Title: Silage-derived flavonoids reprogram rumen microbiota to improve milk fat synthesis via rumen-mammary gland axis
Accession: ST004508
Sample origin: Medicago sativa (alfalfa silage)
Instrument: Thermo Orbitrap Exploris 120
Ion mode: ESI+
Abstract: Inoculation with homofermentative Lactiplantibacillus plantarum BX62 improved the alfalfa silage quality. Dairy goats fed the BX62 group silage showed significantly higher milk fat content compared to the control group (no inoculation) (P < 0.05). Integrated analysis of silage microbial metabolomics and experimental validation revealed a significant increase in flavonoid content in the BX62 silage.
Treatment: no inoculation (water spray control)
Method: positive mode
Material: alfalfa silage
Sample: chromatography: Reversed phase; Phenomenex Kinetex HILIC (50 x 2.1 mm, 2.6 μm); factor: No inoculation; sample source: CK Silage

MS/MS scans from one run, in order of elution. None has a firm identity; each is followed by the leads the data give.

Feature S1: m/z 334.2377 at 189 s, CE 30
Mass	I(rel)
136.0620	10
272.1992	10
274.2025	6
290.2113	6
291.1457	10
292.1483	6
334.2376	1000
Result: Ion formula probably C20H32NO3+. Another ion of the same compound would help confirm this.

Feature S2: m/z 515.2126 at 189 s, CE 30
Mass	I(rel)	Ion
121.0651	109	C8H9O+
135.0807	141	C9H11O+
163.0755	132	C10H11O2+
173.1326	90	C13H17+
187.1119	232	C13H15O+
191.0704	207	C11H11O3+
201.1276	314	C14H17O+
205.1225	181	C13H17O2+
219.1384	165	C14H19O2+
229.1226	566	C15H17O2+
247.1331	1000	C15H19O3+
248.1366	97
321.1701	521	C18H25O5+
322.1732	64
Result: Ion C24H35O12+, likely [M+H]+ of C24H34O12; structure open. Confidence 0.71.
Structure candidates for C24H34O12 [M+H]+, most likely first: CC(C=CC1(O)C(C)=CC(=O)CC1(C)C)=CC(=O)OCC(O)COC1OC(C(=O)O)C(O)C(O)C1O (in silico) 7%; CC(C=CC1(O)C(C)=CC(=O)CC1(C)C)=CC(=O)OCC(CO)OC1OC(C(=O)O)C(O)C(O)C1O (in silico) 3%; not listed 90%

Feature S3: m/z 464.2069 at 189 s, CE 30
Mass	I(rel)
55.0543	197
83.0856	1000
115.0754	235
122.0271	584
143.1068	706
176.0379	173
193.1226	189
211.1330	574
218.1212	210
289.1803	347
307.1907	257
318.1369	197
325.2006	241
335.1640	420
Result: Ranked ion formulas (unconfirmed): C19H34N3O8S+ (score 0.36, explains 100%). Neutral losses: C5H7NO3 to 335.1640. Low-mass fragments fit 143.1068 C8H15O2+, 115.0754 C6H11O2+, 83.0856 C6H11+, 55.0543 C4H7+. The spectrum may be mixed.

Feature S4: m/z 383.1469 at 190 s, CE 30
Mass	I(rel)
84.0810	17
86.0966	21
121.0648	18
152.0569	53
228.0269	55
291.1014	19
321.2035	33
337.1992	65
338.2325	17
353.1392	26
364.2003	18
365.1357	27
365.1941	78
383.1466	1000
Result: Neutral losses: H2O to 365.1357. Low-mass fragments fit 121.0648 C8H9O+, 86.0966 C5H12N+, 84.0810 C5H10N+. Commonly read as 86.0966 (leucine or isoleucine immonium), 84.0810 (lysine or pipecolate immonium), though other structures fit. The spectrum may be mixed.

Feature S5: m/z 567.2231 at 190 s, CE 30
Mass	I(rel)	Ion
153.0546	445	C8H9O3+
161.0599	203	C10H9O2+
167.0703	1000	C9H11O3+
175.0755	303	C11H11O2+
187.0755	296	C12H11O2+
191.0702	315	C11H11O3+
307.0961	225	C19H15O4+
309.1118	169	C19H17O4+
319.0966	179	C20H15O4+
321.1123	156	C20H17O4+
339.1229	735	C20H19O5+
341.1385	295	C20H21O5+
351.1228	475	C21H19O5+
353.1374	155	C21H21O5+
Result: Ion formula probably C31H35O10+. Confidence 0.77.

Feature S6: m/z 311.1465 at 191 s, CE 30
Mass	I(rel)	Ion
137.0599	14	C8H9O2+
187.0748	7	C12H11O2+
219.0814	7
247.0763	6
249.1463	44	C13H22NaO3+ loss of CH2O3
251.1030	20
279.1017	17
280.1075	5
293.1365	15	C14H22NaO5+ loss of H2O
311.1465	1000	C14H24NaO6+ precursor
Result: Ion C14H24NaO6+, likely [M+Na]+ of C14H24O6; structure open. Confidence 0.77.
Structure candidates for C14H24O6 [M+Na]+, most likely first: 3,10-dihydroxy-4,9-dimethyldodec-6-enedioic acid, CC(CC=CCC(C)C(O)CC(=O)O)C(O)CC(=O)O 7%; not listed 93%

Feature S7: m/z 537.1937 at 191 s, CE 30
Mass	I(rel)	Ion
131.0491	34	C9H7O+
137.0598	52	C8H9O2+
151.0385	8	C8H7O3+
161.0596	8	C10H9O2+
163.0753	24	C10H11O2+
167.0697	10	C9H11O3+
187.0756	10	C12H11O2+
339.1225	23
361.1623	148	C18H26NaO6+
362.1645	17
403.1729	26	C20H28NaO7+
448.1483	7
519.1885	11
537.1940	1000	C24H34NaO12+ precursor
Result: Ion C24H34NaO12+, likely [M+Na]+ of C24H34O12; structure open. Confidence 0.84.

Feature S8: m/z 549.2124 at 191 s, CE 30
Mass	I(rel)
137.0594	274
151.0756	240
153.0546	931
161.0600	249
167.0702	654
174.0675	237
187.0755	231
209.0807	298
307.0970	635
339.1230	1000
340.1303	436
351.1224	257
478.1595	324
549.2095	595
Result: Low-mass fragments fit 153.0546 C8H9O3+, 151.0756 C9H11O2+.

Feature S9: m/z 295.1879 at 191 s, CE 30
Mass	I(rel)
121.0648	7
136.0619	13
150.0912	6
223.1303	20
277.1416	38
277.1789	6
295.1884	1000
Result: Low-mass fragments fit 136.0619 C5H6N5+. Commonly read as 136.0619 (protonated adenine), though other structures fit.

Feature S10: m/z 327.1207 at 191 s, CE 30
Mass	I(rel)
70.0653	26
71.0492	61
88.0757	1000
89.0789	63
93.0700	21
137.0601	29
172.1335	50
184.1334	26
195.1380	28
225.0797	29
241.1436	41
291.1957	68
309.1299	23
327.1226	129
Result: The ion is C14H24KO6+. Another ion of the same compound would help confirm this. Much of the strong signal is not assigned to this ion.

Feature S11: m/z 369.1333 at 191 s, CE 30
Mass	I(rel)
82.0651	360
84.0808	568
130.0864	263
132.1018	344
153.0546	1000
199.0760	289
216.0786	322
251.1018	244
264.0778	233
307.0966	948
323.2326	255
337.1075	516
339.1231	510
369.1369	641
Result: Neutral losses: CH2O to 339.1231, CH4O to 337.1075. Low-mass fragments fit 153.0546 C8H9O3+, 132.1018 C6H14NO2+, 130.0864 C6H12NO2+, 84.0808 C5H10N+, 82.0651 C5H8N+. Commonly read as 84.0808 (lysine or pipecolate immonium), though other structures fit.

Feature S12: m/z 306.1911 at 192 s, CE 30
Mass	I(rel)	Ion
81.0698	464	C6H9+
84.0807	273
93.0698	265	C7H9+
95.0856	318	C7H11+
107.0855	249	C8H11+
109.1013	289	C8H13+
121.0650	280	C8H9O+
200.2009	261	C12H26NO+
234.1279	249
244.1123	796
244.2269	409
251.1061	289
289.1800	507
290.1176	1000
Result: The ion is C14H28NO6+. Another ion of the same compound would help confirm this. Confidence 0.97.

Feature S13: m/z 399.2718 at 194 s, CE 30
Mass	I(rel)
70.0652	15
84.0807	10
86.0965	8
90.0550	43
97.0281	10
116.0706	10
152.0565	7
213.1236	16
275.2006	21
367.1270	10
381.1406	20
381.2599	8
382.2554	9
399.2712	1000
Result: Low-mass fragments fit 116.0706 C5H10NO2+, 97.0281 C5H5O2+, 90.0550 C3H8NO2+, 86.0965 C5H12N+, 84.0807 C5H10N+, 70.0652 C4H8N+. Commonly read as 86.0965 (leucine or isoleucine immonium), 84.0807 (lysine or pipecolate immonium), 70.0652 (proline immonium), though other structures fit.

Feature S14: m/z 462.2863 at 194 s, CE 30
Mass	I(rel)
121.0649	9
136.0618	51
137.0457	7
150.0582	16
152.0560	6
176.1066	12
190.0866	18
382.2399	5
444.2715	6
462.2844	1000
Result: Low-mass fragments fit 137.0457 C5H5N4O+, 136.0618 C5H6N5+, 121.0649 C8H9O+. Commonly read as 136.0618 (protonated adenine), though other structures fit.

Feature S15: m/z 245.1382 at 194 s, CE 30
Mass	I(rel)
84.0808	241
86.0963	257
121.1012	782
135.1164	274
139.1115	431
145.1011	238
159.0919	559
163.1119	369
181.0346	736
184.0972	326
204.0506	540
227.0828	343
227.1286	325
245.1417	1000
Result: Neutral losses: H2O to 227.1286. Low-mass fragments fit 159.0919 C10H11N2+, 139.1115 C9H15O+, 135.1164 C10H15+, 121.1012 C9H13+, 86.0963 C5H12N+, 84.0808 C5H10N+. Commonly read as 159.0919 (tryptophan immonium), 86.0963 (leucine or isoleucine immonium), 84.0808 (lysine or pipecolate immonium), though other structures fit.

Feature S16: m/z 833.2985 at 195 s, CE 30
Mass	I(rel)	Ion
175.0365	243	C8H8NaO3+
176.0402	12
205.0472	70	C9H10NaO4+
415.1363	13	C20H24NaO8+
423.1428	16
429.1525	16	C21H26NaO8+
439.1375	19
440.1432	20
453.1523	62	C23H26NaO8+
621.1959	13
635.2100	18	C32H36NaO12+
636.2172	28	C32H37NaO12+•
637.2242	24	C32H38NaO12+
833.2983	1000	C42H50NaO16+ precursor
Result: Ion C42H50NaO16+, likely [M+Na]+ of C42H50O16; structure open. Confidence 0.80.
Structure candidates for C42H50O16 [M+Na]+, most likely first: COc1cc(C(O)C(CO)Oc2c(OC)cc(C3OCC4C(c5cc(OC)c(OC(CO)C(O)c6ccc(O)c(OC)c6)c(OC)c5)OCC34)cc2OC)ccc1O 22%; COc1cc(C(O)C(CO)Oc2ccc(C(O)C(CO)Oc3c(OC)cc(C4OCC5C(c6cc(OC)c(O)c(OC)c6)OCC45)cc3OC)cc2OC)ccc1O 6%; COc1cc(C(O)C(CO)Oc2c(OC)cc(C(O)C(CO)Oc3c(OC)cc(C4Oc5c(OC)cc(C=CCO)cc5C4CO)cc3OC)cc2OC)ccc1O 5%; COc1cc(C(O)C(CO)Oc2c(OC)cc(C3OCC4C(c5cc(OC)c(OC(CO)C(O)c6cccc(O)c6OC)c(OC)c5)OCC34)cc2OC)ccc1O 4%; not listed 63%

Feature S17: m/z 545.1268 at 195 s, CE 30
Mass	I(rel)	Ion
84.0806	5
97.0284	6	C5H5O2+
259.0576	5	C12H12NaO5+
291.0468	5	C12H12NaO7+
391.0999	54	C17H20NaO9+
392.1020	6
527.1162	104	C24H24NaO12+ loss of H2O
528.1173	17
545.1262	1000	C24H26NaO13+ precursor
Result: Ion C24H26NaO13+, likely [M+Na]+ of C24H26O13; structure open. Confidence 0.84.
Structure candidates for C24H26O13 [M+Na]+, most likely first: O=C(OCC1(O)COC(OC2C(Oc3ccc(O)c(C(=O)O)c3)OCC(O)C2O)C1O)c1ccccc1 (in silico) 14%; not listed 86%

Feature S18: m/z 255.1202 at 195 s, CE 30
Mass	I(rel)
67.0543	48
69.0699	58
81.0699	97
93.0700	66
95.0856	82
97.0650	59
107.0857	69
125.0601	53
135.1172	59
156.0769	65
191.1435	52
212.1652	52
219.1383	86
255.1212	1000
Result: Low-mass fragments fit 156.0769 C6H10N3O2+, 97.0650 C6H9O+, 95.0856 C7H11+, 93.0700 C7H9+, 81.0699 C6H9+, 69.0699 C5H9+, 67.0543 C5H7+.

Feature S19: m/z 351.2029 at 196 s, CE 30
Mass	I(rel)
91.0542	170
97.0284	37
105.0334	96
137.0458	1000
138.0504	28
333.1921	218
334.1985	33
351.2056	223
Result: Ranked ion formulas (unconfirmed): C17H27N4O4+ (score 0.86, explains 79%). If right, neutral C17H26N4O4, [M+H]+. If C17H27N4O4+: assigned ions: 333.1921 C17H25N4O3+, 137.0458 C5H5N4O+, 105.0334 C7H5O+, 91.0542 C7H7+. Neutral losses: H2O to 333.1921.

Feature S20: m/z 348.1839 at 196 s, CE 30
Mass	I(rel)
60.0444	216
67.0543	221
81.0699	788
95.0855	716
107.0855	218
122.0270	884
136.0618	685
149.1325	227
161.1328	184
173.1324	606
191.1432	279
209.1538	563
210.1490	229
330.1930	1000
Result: Low-mass fragments fit 173.1324 C13H17+, 161.1328 C12H17+, 149.1325 C11H17+, 136.0618 C5H6N5+, 107.0855 C8H11+, 95.0855 C7H11+, 81.0699 C6H9+, 67.0543 C5H7+, 60.0444 C2H6NO+. Commonly read as 136.0618 (protonated adenine), though other structures fit.

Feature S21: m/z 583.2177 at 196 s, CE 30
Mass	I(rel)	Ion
137.0599	256	C8H9O2+
151.0391	331	C8H7O3+
153.0546	1000	C8H9O3+
161.0594	93	C10H9O2+
167.0703	300	C9H11O3+
247.0975	103	C14H15O4+
297.1120	101	C18H17O4+
325.1071	725	C19H17O5+
326.1120	106
339.1229	290	C20H19O5+
357.1334	662	C20H21O6+
369.1353	90
459.1649	90	C24H27O9+
583.2095	218
Result: Ion formula probably C31H35O11+. Confidence 0.81.

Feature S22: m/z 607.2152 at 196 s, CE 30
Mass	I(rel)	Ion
189.0518	8
206.1178	8
277.1905	7
301.0705	7
395.1098	31	C20H20NaO7+
409.1240	6
410.1334	211	C21H23NaO7+•
411.1374	35
412.1487	18
424.2603	8
607.2144	1000	C31H36NaO11+ precursor
Result: Ion C31H36NaO11+, likely [M+Na]+ of C31H36O11; structure open. Confidence 0.95.
Structure candidates for C31H36O11 [M+Na]+, most likely first: buddlenol B, COc1cc(C(O)C(CO)Oc2c(OC)cc(C3Oc4c(OC)cc(C=CCO)cc4C3CO)cc2OC)ccc1O 25%; Hedyotol C, COc1cc(C(O)C(CO)Oc2c(OC)cc(C3OCC4C(c5ccc(O)c(OC)c5)OCC34)cc2OC)ccc1O 23%; not listed 52%

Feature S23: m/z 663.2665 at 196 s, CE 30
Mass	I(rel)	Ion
208.0968	155	C11H14NO3+
363.1555	154	C18H23N2O6+
442.1769	137	C26H24N3O4+
460.1882	189	C28H28O6+•
472.1503	248	C26H22N3O6+
473.1578	405	C26H23N3O6+•
474.1652	435	C26H24N3O6+
492.1765	147	C26H26N3O7+
504.1762	167	C27H26N3O7+
505.1841	1000
506.1904	502	C24H30N2O10+•
523.1945	172	C27H29N3O8+•
613.2294	214	C33H33N4O8+ loss of CH6O2
645.2548	429	C34H37N4O9+ loss of H2O
Result: Ion formula probably C34H39N4O10+. Confidence 0.50.

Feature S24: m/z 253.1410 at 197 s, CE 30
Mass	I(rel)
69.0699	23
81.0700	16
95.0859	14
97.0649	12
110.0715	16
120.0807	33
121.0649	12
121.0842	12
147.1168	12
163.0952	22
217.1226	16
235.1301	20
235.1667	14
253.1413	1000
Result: Neutral losses: H2O to 235.1301. Low-mass fragments fit 120.0807 C8H10N+, 110.0715 C5H8N3+, 97.0649 C6H9O+, 95.0859 C7H11+, 81.0700 C6H9+, 69.0699 C5H9+. Commonly read as 120.0807 (phenylalanine immonium), 110.0715 (histidine immonium), though other structures fit.

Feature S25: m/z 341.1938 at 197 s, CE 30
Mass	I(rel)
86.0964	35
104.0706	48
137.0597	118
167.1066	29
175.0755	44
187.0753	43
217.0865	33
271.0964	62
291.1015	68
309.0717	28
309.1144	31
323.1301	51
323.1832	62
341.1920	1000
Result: Neutral losses: H2O to 323.1832. Low-mass fragments fit 137.0597 C8H9O2+, 104.0706 C4H10NO2+, 86.0964 C5H12N+. Commonly read as 86.0964 (leucine or isoleucine immonium), though other structures fit. The spectrum may be mixed.

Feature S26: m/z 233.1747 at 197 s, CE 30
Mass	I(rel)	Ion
62.9899	208
69.0699	594	C5H9+
81.0699	113	C6H9+
91.0542	131	C7H7+
95.0856	119	C7H11+
105.0699	200	C8H9+
119.0856	210	C9H11+
131.0856	146	C10H11+
145.1016	142	C11H13+ loss of CH12O4
161.0995	1000
161.1323	113	C12H17+ loss of H8O4
173.1328	117
215.0705	113
215.1425	112
Result: The ion is C12H25O4+. Another ion of the same compound would help confirm this. Confidence 0.98.

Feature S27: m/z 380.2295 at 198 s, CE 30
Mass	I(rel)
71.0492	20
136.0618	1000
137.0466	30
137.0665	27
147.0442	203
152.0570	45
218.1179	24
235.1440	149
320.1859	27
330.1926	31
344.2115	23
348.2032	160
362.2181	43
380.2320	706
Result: Ranked ion formulas (unconfirmed): C18H30N5O4+ (score 0.82, explains 86%). If right, neutral C18H29N5O4, [M+H]+. If C18H30N5O4+: fragments: 362.2181 C18H28N5O3+, 348.2032 C17H26N5O3+, 235.1440 C13H19N2O2+, 152.0570 C5H6N5O+, 147.0442 C9H7O2+, 136.0618 C5H6N5+. Neutral losses: CH4O to 348.2032.

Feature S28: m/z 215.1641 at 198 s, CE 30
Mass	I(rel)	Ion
69.0700	325	C5H9+
81.0699	625	C6H9+
83.0856	276	C6H11+
85.0649	233	C5H9O+
95.0856	879	C7H11+
97.0648	276	C6H9O+
105.0698	232	C8H9+
119.0856	410	C9H11+ loss of C3H12O3
121.0649	501
133.1015	320	C10H13+ loss of C2H10O3
144.0238	273
161.1327	1000	C12H17+ loss of 3 H2O
162.1361	384
179.1432	526	C12H19O+ loss of 2 H2O
Result: Ion C12H23O3+, likely [M+H]+ of C12H22O3; structure open. Confidence 0.83.

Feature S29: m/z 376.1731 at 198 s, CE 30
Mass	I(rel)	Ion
81.0698	17	C6H9+
84.0807	27	C5H10N+
86.0964	17	C5H12N+
136.0621	39
188.0711	20	C11H10NO2+
237.1482	18	C14H21O3+
248.1647	20	C15H22NO2+
263.0892	334	C12H16NaO5+
264.0931	21
272.2011	23
290.2120	25
317.0664	33
358.1902	16
376.1743	1000	C18H27NNaO6+ precursor
Result: Ion C18H27NNaO6+, likely [M+Na]+ of C18H27NO6; structure open. Another ion of the same compound would help confirm this. Confidence 0.89.
